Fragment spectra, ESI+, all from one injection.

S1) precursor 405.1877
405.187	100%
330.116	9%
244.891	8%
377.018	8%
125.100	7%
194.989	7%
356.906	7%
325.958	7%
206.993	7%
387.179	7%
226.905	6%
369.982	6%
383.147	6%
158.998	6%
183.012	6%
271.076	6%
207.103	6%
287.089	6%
Ion formula probably C20H30NaO7+. Another ion of the same compound would help confirm this. RT = 149 s

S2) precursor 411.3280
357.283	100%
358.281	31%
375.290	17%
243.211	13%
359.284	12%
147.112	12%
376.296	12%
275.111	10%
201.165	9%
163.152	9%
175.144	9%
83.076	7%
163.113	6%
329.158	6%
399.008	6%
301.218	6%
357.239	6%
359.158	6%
By mass alone: 147.112 C6H15N2O2+. RT = 315 s

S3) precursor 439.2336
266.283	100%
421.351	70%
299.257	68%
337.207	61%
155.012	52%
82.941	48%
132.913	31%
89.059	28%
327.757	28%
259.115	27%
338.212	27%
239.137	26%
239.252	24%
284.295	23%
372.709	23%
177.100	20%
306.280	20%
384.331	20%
By mass alone: 89.059 C4H9O2+. Commonly read as 89.059 (polyethylene glycol unit), though other structures fit. RT = 401 s

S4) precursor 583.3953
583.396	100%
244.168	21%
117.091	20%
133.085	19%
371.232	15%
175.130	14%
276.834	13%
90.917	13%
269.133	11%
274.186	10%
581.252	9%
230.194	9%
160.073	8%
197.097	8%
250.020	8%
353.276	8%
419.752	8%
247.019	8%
No confident match or formula. RT = 421 s

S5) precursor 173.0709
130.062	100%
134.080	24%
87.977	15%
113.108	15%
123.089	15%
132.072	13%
No annotation. RT = 583 s

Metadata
Sample origin: Homo sapiens
MS platform: impact
Preparation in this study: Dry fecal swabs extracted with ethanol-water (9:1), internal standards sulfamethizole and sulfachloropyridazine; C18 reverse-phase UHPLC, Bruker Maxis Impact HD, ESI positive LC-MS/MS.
Material: feces
Extract: ethanol-water (9:1)
Time: day 24
Method: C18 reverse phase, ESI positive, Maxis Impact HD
Clinical group: healthy
Project: Malawi Legume Study
Accession: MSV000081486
